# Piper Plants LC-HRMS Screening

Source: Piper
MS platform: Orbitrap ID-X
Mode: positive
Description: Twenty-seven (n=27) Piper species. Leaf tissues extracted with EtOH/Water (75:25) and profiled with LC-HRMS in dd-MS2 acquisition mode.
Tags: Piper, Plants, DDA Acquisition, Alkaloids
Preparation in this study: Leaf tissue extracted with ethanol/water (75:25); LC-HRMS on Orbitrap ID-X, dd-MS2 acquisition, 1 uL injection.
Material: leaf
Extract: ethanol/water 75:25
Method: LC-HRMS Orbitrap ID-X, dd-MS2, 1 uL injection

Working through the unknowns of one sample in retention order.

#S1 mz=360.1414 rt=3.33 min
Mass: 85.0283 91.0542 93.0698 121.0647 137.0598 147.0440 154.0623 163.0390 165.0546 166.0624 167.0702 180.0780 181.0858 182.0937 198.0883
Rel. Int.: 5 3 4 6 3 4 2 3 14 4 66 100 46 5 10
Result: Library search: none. No confident formula. Mass differences fit C6H10O5 to 198.0883, C6H12O6 to 180.0780. By mass alone: 167.0702 C9H11O3+, 121.0647 C8H9O+.

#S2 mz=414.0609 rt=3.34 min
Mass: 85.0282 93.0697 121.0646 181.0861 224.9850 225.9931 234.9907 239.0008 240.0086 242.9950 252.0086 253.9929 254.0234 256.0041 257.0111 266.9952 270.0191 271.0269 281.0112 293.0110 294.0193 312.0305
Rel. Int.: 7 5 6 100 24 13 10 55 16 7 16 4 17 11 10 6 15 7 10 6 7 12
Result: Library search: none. Ranked ion formulas (unconfirmed): C15H16N3O9S+ (100% of fragment height); C18H15F3NO5S+ (100% of fragment height). Mass differences fit C6H10O5 to 252.0086. By mass alone: 121.0646 C8H9O+, 93.0697 C7H9+, 85.0282 C4H5O2+.

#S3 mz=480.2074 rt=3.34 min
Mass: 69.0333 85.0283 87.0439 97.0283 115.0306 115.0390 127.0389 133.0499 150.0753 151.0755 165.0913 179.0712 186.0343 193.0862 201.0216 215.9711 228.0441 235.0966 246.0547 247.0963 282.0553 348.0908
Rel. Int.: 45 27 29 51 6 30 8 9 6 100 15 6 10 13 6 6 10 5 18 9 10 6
ion: [C4H5O+] [C4H5O2+] [C4H7O2+] [C5H5O2+] - [C5H7O3+] [C6H7O3+] [C5H9O4+] [C5H12NO4+] [C9H11O2+] [C10H13O2+] - - [C11H13O3+] - - - [C13H15O4+] - [C14H15O4+] - -
Result: Tentatively COc1cc(CCOC2OC(COC3OCC(O)(CO)C3O)C(O)C(O)C2O)ccc1O or a related isomer (C20H30O12, [M+NH4]+). Estimated probability 0.50.
Chance of each structure for C20H30O12 [M+NH4]+: COc1cc(CCOC2OC(COC3OCC(O)(CO)C3O)C(O)C(O)C2O)ccc1O 0.07; COc1cc(CCO)ccc1OC1OC(COC2OCC(O)(CO)C2O)C(O)C(O)C1O 0.05; not listed 0.88

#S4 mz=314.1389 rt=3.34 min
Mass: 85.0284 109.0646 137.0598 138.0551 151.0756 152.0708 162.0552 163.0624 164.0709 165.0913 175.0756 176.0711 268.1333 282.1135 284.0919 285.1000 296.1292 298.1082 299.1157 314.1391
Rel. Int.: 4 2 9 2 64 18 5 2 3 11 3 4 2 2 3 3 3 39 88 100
ion: [C4H5O2+] - [C8H9O2+] - [C9H11O2+] [C8H10NO2+] [C9H8NO2+] - - [C10H13O2+] - [C10H10NO2+] - - - - - [C17H16NO4+ (loss of CH4)] [C17H17NO4+•] [C18H20NO4+ (precursor)]
Result: C18H20NO4+; most likely C18H19NO4 as [M+H]+. No structure assigned. Estimated probability 0.72.

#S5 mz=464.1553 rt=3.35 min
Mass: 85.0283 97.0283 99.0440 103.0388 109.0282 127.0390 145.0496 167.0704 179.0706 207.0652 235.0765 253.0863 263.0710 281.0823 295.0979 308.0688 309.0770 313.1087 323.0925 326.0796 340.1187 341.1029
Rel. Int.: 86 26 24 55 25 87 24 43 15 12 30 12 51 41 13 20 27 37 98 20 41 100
ion: [C4H5O2+] [C5H5O2+] [C5H7O2+] [C4H7O3+] [C6H5O2+] [C6H7O3+] [C6H9O4+] [C9H11O3+] [C10H11O3+] [C11H11O4+] - [C16H13O3+] - - - - - [C21H15NO2+•] - - [C19H18NO5+] -
Result: Tentative composition C22H26NO10+. Estimated probability 0.80.

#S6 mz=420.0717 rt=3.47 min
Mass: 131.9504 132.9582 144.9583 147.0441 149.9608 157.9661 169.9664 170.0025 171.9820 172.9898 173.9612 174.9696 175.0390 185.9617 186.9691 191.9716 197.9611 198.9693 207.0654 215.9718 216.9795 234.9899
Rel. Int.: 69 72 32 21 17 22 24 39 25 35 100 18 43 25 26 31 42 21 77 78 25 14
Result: Likely inorganic or metal-containing ion. Estimated probability 0.80.

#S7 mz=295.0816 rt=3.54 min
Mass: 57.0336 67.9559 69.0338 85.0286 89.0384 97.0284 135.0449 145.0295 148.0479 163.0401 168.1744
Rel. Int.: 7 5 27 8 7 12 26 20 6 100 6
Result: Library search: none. No confident formula. Mass differences fit C5H8O4 to 163.0401. By mass alone: 97.0284 C5H5O2+, 89.0384 C7H5+, 85.0286 C4H5O2+, 69.0338 C4H5O+, 57.0336 C3H5O+.

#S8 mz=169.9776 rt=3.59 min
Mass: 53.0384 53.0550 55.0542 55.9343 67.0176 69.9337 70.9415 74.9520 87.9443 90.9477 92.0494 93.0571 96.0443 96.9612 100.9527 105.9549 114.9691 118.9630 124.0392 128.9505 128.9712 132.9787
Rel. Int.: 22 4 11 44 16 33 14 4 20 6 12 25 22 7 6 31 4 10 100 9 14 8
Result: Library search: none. No confident formula.

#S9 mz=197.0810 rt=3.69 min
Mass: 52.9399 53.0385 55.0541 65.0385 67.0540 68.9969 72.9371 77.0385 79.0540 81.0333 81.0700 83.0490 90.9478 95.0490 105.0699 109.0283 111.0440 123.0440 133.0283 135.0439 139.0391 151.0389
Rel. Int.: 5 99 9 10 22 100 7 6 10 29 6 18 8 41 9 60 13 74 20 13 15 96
ion: - [C4H5+] [C4H7+] [C5H5+] [C5H7+] [C3HO2+] - [C6H5+] [C6H7+] [C5H5O+] [C6H9+] [C5H7O+] - [C6H7O+] [C8H9+ (loss of C2H4O4)] [C6H5O2+ (loss of C4H8O2)] [C6H7O2+ (loss of C4H6O2)] [C7H7O2+ (loss of C3H6O2)] [C8H5O2+ (loss of C2H8O2)] [C8H7O2+ (loss of C2H6O2)] [C7H7O3+ (loss of C3H6O)] [C8H7O3+ (loss of C2H6O)]
Result: C10H13O4+; most likely C10H12O4 as [M+H]+. No structure assigned. Estimated probability 0.73.

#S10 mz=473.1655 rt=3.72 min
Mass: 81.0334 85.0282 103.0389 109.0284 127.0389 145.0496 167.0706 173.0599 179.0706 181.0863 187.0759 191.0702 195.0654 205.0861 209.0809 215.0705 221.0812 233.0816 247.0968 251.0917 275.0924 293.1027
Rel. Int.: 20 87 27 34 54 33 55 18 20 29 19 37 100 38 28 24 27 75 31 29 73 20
ion: [C5H5O+] [C4H5O2+] [C4H7O3+] [C6H5O2+] [C6H7O3+] [C6H9O4+] [C9H11O3+] [C11H9O2+] [C10H11O3+] [C10H13O3+] [C12H11O2+] [C11H11O3+] [C10H11O4+] [C12H13O3+] [C11H13O4+] [C13H11O3+] [C12H13O4+] [C13H13O4+] [C14H15O4+] [C13H15O5+] - [C15H17O6+]
Result: C21H29O12+; most likely C21H28O12 as [M+H]+. No structure assigned. Estimated probability 0.82.

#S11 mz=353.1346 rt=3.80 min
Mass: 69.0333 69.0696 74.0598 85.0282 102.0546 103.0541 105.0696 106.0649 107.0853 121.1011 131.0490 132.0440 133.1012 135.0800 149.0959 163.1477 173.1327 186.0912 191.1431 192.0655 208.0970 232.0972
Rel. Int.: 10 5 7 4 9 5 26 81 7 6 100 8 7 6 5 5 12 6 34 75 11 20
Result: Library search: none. Ranked ion formulas (unconfirmed): C16H21N2O7+ (100% of fragment height). The first would be C16H20N2O7 as [M+H]+. Assuming C16H21N2O7+: fragment formulas: 232.0972 C13H14NO3+, 208.0970 C11H14NO3+, 192.0655 C10H10NO3+, 191.1431 C13H19O+, 186.0912 C12H12NO+, 173.1327 C13H17+, 163.1477 C12H19+, 149.0959 C10H13O+, 135.0800 C9H11O+, 133.1012 C10H13+, 132.0440 C8H6NO+, 131.0490 C9H7O+, 121.1011 C9H13+, 107.0853 C8H11+, 106.0649 C7H8N+, 105.0696 C8H9+, 103.0541 C8H7+, 102.0546 C4H8NO2+, 85.0282 C4H5O2+, 74.0598 C3H8NO+, 69.0696 C5H9+, 69.0333 C4H5O+.

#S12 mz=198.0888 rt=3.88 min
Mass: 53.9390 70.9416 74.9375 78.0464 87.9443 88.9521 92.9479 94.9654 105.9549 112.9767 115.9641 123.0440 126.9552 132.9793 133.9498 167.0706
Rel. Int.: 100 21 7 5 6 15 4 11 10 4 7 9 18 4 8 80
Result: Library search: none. No confident formula. By mass alone: 167.0706 C9H11O3+, 123.0440 C7H7O2+.

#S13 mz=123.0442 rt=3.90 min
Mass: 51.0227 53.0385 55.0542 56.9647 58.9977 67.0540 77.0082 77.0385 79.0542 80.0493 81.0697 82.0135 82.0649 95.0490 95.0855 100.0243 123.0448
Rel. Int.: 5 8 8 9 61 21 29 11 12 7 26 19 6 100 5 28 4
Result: C7H7O2+; most likely C7H6O2 as [M+H]+. No structure assigned.

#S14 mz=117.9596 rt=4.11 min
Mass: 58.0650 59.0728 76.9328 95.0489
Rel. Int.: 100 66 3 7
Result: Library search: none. No confident formula.

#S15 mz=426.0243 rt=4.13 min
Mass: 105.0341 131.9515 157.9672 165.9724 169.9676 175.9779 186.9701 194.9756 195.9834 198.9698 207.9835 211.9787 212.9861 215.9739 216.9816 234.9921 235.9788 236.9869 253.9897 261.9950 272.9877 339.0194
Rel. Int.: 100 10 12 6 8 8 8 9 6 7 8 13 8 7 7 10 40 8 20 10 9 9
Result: Likely inorganic or metal-containing ion. Estimated probability 0.65.

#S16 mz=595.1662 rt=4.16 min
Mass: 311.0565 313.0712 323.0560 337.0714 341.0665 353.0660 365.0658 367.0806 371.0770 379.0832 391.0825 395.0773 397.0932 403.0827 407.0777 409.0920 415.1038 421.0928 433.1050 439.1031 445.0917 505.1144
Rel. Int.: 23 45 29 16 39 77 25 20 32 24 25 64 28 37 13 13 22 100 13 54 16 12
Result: The ion is C27H31O15+.

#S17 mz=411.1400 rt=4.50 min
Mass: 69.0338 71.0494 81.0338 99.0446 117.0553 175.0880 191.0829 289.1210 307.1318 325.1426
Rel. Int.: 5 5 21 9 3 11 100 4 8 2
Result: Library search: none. No confident formula. By mass alone: 81.0338 C5H5O+, 69.0338 C4H5O+.

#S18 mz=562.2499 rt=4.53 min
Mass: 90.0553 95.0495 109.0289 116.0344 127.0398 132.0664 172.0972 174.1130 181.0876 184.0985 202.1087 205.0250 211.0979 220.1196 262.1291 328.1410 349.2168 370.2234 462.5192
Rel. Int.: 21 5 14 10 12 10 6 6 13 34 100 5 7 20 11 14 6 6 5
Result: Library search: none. No confident formula. By mass alone: 172.0972 C8H14NO3+, 116.0344 C4H6NO3+, 90.0553 C3H8NO2+.

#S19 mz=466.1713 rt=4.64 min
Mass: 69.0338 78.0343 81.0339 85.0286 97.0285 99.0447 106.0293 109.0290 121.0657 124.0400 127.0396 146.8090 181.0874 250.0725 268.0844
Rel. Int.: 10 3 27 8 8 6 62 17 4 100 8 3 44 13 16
ion: [C4H5O+] - [C5H5O+] [C4H5O2+] [C5H5O2+] [C5H7O2+] [C6H4NO+] [C6H5O2+] - [C6H6NO2+] [C6H7O3+] - - - -
Result: C22H28NO10+; most likely C22H27NO10 as [M+H]+. No structure assigned. Estimated probability 0.80.
Chance of each structure for C22H27NO10 [M+H]+: COc1cc(CC(O)CO)ccc1OC1OC(COC(=O)c2cccnc2)C(O)C(O)C1O (in silico) 0.11; not listed 0.89

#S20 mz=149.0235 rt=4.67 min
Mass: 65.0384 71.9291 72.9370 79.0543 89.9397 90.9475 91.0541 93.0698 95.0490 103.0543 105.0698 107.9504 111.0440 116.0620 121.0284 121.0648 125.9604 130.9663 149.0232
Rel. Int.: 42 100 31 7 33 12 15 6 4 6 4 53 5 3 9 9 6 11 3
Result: Likely inorganic or metal-containing ion. Estimated probability 0.80.

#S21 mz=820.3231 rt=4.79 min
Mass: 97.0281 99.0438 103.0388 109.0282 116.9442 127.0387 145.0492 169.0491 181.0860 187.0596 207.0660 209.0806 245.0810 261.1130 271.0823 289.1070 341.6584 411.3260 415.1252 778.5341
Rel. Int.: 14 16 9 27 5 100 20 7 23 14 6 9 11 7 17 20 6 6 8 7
ion: [C5H5O2+] [C5H7O2+] [C4H7O3+] [C6H5O2+] - [C6H7O3+] [C6H9O4+] [C8H9O4+] [C10H13O3+] [C8H11O5+] [C11H11O4+] [C11H13O4+] [C14H13O4+] - - [C16H17O5+] - [C28H43O2+] - -
Result: Tentative composition C36H54NO20+. Estimated probability 0.55.

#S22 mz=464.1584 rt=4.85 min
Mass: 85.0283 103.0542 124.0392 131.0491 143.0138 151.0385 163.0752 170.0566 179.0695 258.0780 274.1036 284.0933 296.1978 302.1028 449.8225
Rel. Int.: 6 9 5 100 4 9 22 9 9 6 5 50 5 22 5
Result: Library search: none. No confident formula. Mass differences fit C6H12O6 to 284.0933. By mass alone: 151.0385 C8H7O3+, 124.0392 C6H6NO2+, 103.0542 C8H7+, 85.0283 C4H5O2+.
